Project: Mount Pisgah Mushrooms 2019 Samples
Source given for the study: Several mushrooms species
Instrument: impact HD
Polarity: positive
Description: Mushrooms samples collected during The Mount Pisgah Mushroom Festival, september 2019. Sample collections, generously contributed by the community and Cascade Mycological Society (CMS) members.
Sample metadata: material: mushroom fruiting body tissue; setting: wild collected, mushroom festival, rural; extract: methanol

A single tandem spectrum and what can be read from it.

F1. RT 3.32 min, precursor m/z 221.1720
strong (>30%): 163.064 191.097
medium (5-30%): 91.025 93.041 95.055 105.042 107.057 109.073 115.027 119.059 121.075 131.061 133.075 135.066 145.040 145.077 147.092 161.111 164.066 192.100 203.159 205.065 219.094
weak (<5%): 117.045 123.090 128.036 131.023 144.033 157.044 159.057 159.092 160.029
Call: No annotation.
